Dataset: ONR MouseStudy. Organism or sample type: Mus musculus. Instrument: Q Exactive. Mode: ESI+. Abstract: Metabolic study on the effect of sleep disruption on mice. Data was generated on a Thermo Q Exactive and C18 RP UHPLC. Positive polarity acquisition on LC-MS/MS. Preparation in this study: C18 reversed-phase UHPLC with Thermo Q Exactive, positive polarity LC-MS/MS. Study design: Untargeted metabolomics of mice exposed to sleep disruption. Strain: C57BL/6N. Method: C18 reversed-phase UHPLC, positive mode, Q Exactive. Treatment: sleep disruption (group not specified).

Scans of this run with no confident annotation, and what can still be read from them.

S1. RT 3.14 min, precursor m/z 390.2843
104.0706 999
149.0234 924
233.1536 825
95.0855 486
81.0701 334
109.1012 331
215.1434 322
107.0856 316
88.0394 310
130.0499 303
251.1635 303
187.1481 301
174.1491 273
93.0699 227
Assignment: Best ion formula, uncertain: C20H40NO6+. A better scan would help confirm this. Estimated probability 0.69.
Peak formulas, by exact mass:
81.0701 = C6H9+
93.0699 = C7H9+
95.0855 = C7H11+
107.0856 = C8H11+
109.1012 = C8H13+
149.0234 = C8H5O3+
174.1491 = C9H20NO2+
187.1481 = C14H19+

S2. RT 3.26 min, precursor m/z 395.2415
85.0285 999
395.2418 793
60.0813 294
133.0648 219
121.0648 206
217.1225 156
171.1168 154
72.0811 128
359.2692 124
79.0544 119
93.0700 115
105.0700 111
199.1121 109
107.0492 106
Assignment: Best ion formula, uncertain: C22H35O6+. A better scan would help confirm this. Estimated probability 0.80.
Peak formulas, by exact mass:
79.0544 = C6H7+
85.0285 = C4H5O2+
93.0700 = C7H9+
105.0700 = C8H9+
107.0492 = C7H7O+
121.0648 = C8H9O+
133.0648 = C9H9O+
171.1168 = C13H15+
199.1121 = C14H15O+
217.1225 = C14H17O2+
395.2418 = C22H35O6+ precursor

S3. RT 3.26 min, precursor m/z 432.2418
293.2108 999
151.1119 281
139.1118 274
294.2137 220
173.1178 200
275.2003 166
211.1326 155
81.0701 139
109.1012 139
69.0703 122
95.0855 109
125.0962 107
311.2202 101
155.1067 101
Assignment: Best ion formula, uncertain: C21H38NO6S+. Estimated probability 0.74.
Peak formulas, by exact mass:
69.0703 = C5H9+
81.0701 = C6H9+
95.0855 = C7H11+
109.1012 = C8H13+
125.0962 = C8H13O+
139.1118 = C9H15O+
151.1119 = C10H15O+
155.1067 = C9H15O2+
173.1178 = C9H17O3+
211.1326 = C12H19O3+
275.2003 = C18H27O2+
293.2108 = C18H29O3+
311.2202 = C18H31O4+

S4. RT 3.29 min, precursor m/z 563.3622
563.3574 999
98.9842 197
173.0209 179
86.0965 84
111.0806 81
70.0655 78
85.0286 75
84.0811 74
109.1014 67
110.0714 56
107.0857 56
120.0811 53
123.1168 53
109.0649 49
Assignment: Fragments with one fitting formula: 123.1168 C9H15+, 120.0811 C8H10N+, 109.1014 C8H13+, 107.0857 C8H11+, 86.0965 C5H12N+, 85.0286 C4H5O2+, 84.0811 C5H10N+, 70.0655 C4H8N+. Commonly read as 120.0811 (phenylalanine immonium), 84.0811 (lysine or pipecolate immonium), 70.0655 (proline immonium), though other structures fit.

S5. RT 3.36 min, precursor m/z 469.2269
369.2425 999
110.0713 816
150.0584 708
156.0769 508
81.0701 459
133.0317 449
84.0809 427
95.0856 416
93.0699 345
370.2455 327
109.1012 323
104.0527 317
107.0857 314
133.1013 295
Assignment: Fragments with one fitting formula: 133.1013 C10H13+, 109.1012 C8H13+, 107.0857 C8H11+, 95.0856 C7H11+, 93.0699 C7H9+, 84.0809 C5H10N+, 81.0701 C6H9+. Commonly read as 84.0809 (lysine or pipecolate immonium), though other structures fit.

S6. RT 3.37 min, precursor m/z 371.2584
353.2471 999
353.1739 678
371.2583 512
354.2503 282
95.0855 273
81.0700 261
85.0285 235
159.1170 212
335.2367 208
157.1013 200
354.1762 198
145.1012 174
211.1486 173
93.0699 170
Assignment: Ion C24H35O3+, likely [M+H-2H2O]+ of C24H38O5; structure open. Likely class: Steroids and steroid derivatives. Estimated probability 0.82.
Peak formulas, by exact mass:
81.0700 = C6H9+
85.0285 = C4H5O2+
93.0699 = C7H9+
95.0855 = C7H11+
145.1012 = C11H13+
157.1013 = C12H13+
159.1170 = C12H15+
211.1486 = C16H19+
335.2367 = C24H31O+ (2 H2O lost)
353.2471 = C24H33O2+ (H2O lost)
371.2583 = C24H35O3+ precursor

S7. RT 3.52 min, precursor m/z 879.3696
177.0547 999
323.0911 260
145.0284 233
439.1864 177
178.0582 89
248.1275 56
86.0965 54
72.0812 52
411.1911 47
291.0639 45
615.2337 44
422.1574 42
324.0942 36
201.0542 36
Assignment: Fragments with one fitting formula: 86.0965 C5H12N+, 72.0812 C4H10N+.

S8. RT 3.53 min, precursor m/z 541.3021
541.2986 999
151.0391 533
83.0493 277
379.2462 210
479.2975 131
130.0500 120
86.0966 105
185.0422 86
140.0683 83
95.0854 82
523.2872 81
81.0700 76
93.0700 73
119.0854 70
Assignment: Fragments with one fitting formula: 130.0500 C5H8NO3+, 119.0854 C9H11+, 95.0854 C7H11+, 93.0700 C7H9+, 86.0966 C5H12N+, 81.0700 C6H9+. Commonly read as 86.0966 (leucine or isoleucine immonium), though other structures fit.

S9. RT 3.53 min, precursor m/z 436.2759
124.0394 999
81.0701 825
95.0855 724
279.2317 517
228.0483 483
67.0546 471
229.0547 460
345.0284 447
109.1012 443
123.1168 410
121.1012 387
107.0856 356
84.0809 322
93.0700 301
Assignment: Fragments with one fitting formula: 123.1168 C9H15+, 109.1012 C8H13+, 107.0856 C8H11+, 95.0855 C7H11+, 93.0700 C7H9+, 84.0809 C5H10N+, 81.0701 C6H9+, 67.0546 C5H7+. Commonly read as 84.0809 (lysine or pipecolate immonium), though other structures fit.

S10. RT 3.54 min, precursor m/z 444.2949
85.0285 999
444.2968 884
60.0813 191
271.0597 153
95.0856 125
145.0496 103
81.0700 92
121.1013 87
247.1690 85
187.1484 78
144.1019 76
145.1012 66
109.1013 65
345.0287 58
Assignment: Ion C23H42NO7+, likely [M+H]+ of C23H41NO7; structure open. Estimated probability 0.96.
Peak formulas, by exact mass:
60.0813 = C3H10N+
81.0700 = C6H9+
85.0285 = C4H5O2+
95.0856 = C7H11+
109.1013 = C8H13+
144.1019 = C7H14NO2+
145.0496 = C6H9O4+
145.1012 = C11H13+
187.1484 = C14H19+
444.2968 = C23H42NO7+ precursor

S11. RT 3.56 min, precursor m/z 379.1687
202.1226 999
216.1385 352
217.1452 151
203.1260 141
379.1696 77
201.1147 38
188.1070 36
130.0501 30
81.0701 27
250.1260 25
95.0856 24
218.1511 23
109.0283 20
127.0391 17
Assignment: Formula candidates: C19H27N2O4S+ 0.21.

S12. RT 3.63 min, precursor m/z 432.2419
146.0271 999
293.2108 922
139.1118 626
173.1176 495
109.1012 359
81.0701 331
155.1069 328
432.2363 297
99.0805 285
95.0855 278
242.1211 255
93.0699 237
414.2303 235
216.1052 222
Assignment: Ion C21H38NO6S+, likely [M+H]+ of C21H37NO6S; structure open. A better scan would help confirm this. Estimated probability 0.73.
Peak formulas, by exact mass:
81.0701 = C6H9+
93.0699 = C7H9+
95.0855 = C7H11+
99.0805 = C6H11O+
109.1012 = C8H13+
139.1118 = C9H15O+
146.0271 = C5H8NO2S+
155.1069 = C9H15O2+
173.1176 = C9H17O3+
216.1052 = C10H18NO2S+
242.1211 = C12H20NO2S+
293.2108 = C18H29O3+
414.2303 = C21H36NO5S+ (H2O lost)
432.2363 = C21H38NO6S+ precursor

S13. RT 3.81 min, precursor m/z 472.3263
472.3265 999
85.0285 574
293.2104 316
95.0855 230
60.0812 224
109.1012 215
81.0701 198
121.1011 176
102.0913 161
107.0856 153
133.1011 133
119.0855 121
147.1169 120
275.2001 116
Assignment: Ion C25H46NO7+, likely [M+H]+ of C25H45NO7; structure open. Likely class: Fatty Acyls. Estimated probability 0.88.
Peak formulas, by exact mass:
60.0812 = C3H10N+
81.0701 = C6H9+
85.0285 = C4H5O2+
95.0855 = C7H11+
102.0913 = C5H12NO+
107.0856 = C8H11+
109.1012 = C8H13+
119.0855 = C9H11+
133.1011 = C10H13+
147.1169 = C11H15+
293.2104 = C18H29O3+
472.3265 = C25H46NO7+ precursor

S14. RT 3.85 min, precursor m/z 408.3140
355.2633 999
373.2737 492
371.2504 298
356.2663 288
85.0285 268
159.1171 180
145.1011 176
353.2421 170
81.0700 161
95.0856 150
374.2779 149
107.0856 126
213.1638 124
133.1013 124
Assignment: Tentatively 7alpha-hydroxy-3-oxo-5beta-cholan-24-oate, CC(CCC(=O)O)C1CCC2C3C(O)CC4CC(=O)CCC4(C)C3CCC12C or a related isomer (C24H38O4, [M+NH4]+). Likely class: Steroids and steroid derivatives. Estimated probability 0.66.
Peak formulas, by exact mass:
81.0700 = C6H9+
85.0285 = C4H5O2+
95.0856 = C7H11+
107.0856 = C8H11+
133.1013 = C10H13+
145.1011 = C11H13+
159.1171 = C12H15+
213.1638 = C16H21+
355.2633 = C24H35O2+ (2 H2O + NH3 lost)
373.2737 = C24H37O3+ (H2O + NH3 lost)
Candidates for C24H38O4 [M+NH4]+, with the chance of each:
Apocholic acid, CC(CCC(=O)O)C1CCC2=C3CCC4CC(O)CCC4(C)C3CC(O)C21C, p=0.30
7alpha-hydroxy-3-oxo-5beta-cholan-24-oate, CC(CCC(=O)O)C1CCC2C3C(O)CC4CC(=O)CCC4(C)C3CCC12C, p=0.12
not listed, p=0.58

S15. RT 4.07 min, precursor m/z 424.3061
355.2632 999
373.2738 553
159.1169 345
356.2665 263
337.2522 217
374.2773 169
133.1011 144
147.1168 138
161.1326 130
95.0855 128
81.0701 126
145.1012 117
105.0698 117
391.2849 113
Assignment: Best ion formula, uncertain: C24H42NO5+.

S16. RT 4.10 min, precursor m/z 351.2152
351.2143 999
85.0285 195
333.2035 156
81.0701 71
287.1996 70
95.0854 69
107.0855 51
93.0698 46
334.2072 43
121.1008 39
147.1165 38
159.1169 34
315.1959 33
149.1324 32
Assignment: Best ion formula, uncertain: C20H31O5+. Estimated probability 0.69.
Peak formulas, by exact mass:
81.0701 = C6H9+
85.0285 = C4H5O2+
93.0698 = C7H9+
95.0854 = C7H11+
107.0855 = C8H11+
147.1165 = C11H15+
149.1324 = C11H17+
159.1169 = C12H15+
287.1996 = C19H27O2+ (CH2O2 + H2O lost)
315.1959 = C20H27O3+ (2 H2O lost)
351.2143 = C20H31O5+ precursor

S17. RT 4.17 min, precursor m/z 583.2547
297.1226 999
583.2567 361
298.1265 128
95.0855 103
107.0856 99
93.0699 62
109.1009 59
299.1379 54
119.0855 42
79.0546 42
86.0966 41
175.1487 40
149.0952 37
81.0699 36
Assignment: Tentatively C=CC1=C(C)C(=O)NC1=Cc1[nH]c(C=c2[nH]c(=CC3=NC(=O)C(C)=C3C=C)c(CCC(=O)O)c2C)c(C)c1CCC(=O)O or a related isomer (C33H34N4O6, [M+H]+). Likely class: Tetrapyrroles and derivatives. Estimated probability 0.50.
Peak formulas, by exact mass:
79.0546 = C6H7+
86.0966 = C5H12N+
93.0699 = C7H9+
95.0855 = C7H11+
107.0856 = C8H11+
109.1009 = C8H13+
119.0855 = C9H11+
297.1226 = C17H17N2O3+
299.1379 = C17H19N2O3+
583.2567 = C33H35N4O6+ precursor
Candidates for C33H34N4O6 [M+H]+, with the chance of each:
C=CC1=C(C)C(=O)NC1=Cc1[nH]c(C=c2[nH]c(=CC3=NC(=O)C(C)=C3C=C)c(CCC(=O)O)c2C)c(C)c1CCC(=O)O, p=0.18
C=Cc1c(C=c2[nH]c(=CC3=NC(=O)C(CCC(=O)O)=C3C)c(C)c2C=C)[nH]c(C=C2NC(=O)C(CCC(=O)O)=C2C)c1C, p=0.08
C=CC1=C(C)C(=O)NC1=Cc1[nH]c(C=c2[nH]c(=CC3=NC(=O)C(C)=C3C=C)c(C)c2CCC(=O)O)c(CCC(=O)O)c1C, p=0.08
C=Cc1c(C=C2NC(=O)C(CCC(=O)O)=C2C)[nH]c(C=c2[nH]c(=CC3=NC(=O)C(CCC(=O)O)=C3C)c(C)c2C=C)c1C, p=0.05
not listed, p=0.61

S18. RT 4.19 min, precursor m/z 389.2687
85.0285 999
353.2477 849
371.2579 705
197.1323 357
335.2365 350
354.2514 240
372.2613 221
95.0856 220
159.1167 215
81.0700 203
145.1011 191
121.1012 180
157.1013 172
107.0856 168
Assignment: Composition C24H37O4+; not identified further. Likely class: Steroids and steroid derivatives. Estimated probability 1.00.
Peak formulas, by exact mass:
81.0700 = C6H9+
85.0285 = C4H5O2+
95.0856 = C7H11+
107.0856 = C8H11+
145.1011 = C11H13+
157.1013 = C12H13+
159.1167 = C12H15+
197.1323 = C15H17+
335.2365 = C24H31O+ (3 H2O lost)
353.2477 = C24H33O2+ (2 H2O lost)
371.2579 = C24H35O3+ (H2O lost)
Candidates, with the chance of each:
CC(CCC(=O)O)C1CCC2C3C(=O)C(O)C4CC(O)CCC4(C)C3CCC12C as [M+H-H2O]+, p=0.30
9(11),(5beta)-Cholenic acid-3alpha-ol-12-one, CC(CCC(=O)O)C1CCC2C3CCC4CC(O)CCC4(C)C3=CC(=O)C12C as [M+H]+, p=0.07
3beta-Hydroxy-11-oxo-5beta-chol-8-en-24-oic Acid, CC(CCC(=O)O)C1CCC2C3=C(C(=O)CC21C)C1(C)CCC(O)CC1CC3 as [M+H]+, p=0.05
3,6-Diketocholanic acid, CC(CCC(=O)O)C1CCC2C3CC(=O)C4CC(=O)CCC4(C)C3CCC12C as [M+H]+, p=0.04
not listed, p=0.54

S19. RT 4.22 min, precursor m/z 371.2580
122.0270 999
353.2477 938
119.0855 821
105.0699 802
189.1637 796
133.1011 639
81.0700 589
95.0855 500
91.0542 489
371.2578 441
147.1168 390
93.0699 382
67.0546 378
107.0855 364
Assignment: Composition C24H35O3+; not identified further. Likely class: Steroids and steroid derivatives. Estimated probability 1.00.
Peak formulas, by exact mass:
67.0546 = C5H7+
81.0700 = C6H9+
91.0542 = C7H7+
93.0699 = C7H9+
95.0855 = C7H11+
105.0699 = C8H9+
107.0855 = C8H11+
119.0855 = C9H11+
133.1011 = C10H13+
147.1168 = C11H15+
189.1637 = C14H21+
353.2477 = C24H33O2+ (H2O lost)
371.2578 = C24H35O3+ precursor
Candidates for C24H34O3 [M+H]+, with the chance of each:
3-oxochola-4,6-dien-24-oate, CC(CCC(=O)O)C1CCC2C3C=CC4=CC(=O)CCC4(C)C3CCC12C, p=0.15
not listed, p=0.85

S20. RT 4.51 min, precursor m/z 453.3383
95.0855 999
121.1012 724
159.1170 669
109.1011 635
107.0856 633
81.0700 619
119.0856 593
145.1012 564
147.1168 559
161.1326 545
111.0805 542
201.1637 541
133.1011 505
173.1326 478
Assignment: Composition C30H45O3+; not identified further. A better scan would help confirm this. Estimated probability 0.94.
Peak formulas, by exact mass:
81.0700 = C6H9+
95.0855 = C7H11+
107.0856 = C8H11+
109.1011 = C8H13+
111.0805 = C7H11O+
119.0856 = C9H11+
133.1011 = C10H13+
145.1012 = C11H13+
147.1168 = C11H15+
159.1170 = C12H15+
161.1326 = C12H17+
173.1326 = C13H17+
201.1637 = C15H21+

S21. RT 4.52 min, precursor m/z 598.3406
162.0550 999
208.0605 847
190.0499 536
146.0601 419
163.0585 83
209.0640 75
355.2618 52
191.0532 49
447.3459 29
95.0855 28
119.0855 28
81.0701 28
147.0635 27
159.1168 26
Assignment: Formula candidates: C31H52NO8S+ 0.30.

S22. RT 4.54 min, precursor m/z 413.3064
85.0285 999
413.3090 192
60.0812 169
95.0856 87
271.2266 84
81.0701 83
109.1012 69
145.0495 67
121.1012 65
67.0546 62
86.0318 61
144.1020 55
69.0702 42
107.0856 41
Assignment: Best ion formula, uncertain: C27H41O3+. A better scan would help confirm this. Estimated probability 0.89.
Peak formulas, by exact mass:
67.0546 = C5H7+
69.0702 = C5H9+
81.0701 = C6H9+
85.0285 = C4H5O2+
95.0856 = C7H11+
107.0856 = C8H11+
109.1012 = C8H13+
271.2266 = C16H31O3+
413.3090 = C27H41O3+ precursor

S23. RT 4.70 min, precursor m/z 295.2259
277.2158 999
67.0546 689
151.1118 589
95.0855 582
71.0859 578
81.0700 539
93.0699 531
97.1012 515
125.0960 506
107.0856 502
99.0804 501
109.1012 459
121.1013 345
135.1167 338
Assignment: Ion C18H31O3+, likely [M+H]+ of C18H30O3; structure open. Likely class: Fatty Acyls. Estimated probability 0.82.
Peak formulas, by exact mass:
67.0546 = C5H7+
71.0859 = C5H11+
81.0700 = C6H9+
93.0699 = C7H9+
95.0855 = C7H11+
97.1012 = C7H13+
99.0804 = C6H11O+
107.0856 = C8H11+
109.1012 = C8H13+
125.0960 = C8H13O+
135.1167 = C10H15+
151.1118 = C10H15O+
277.2158 = C18H29O2+ (H2O lost)
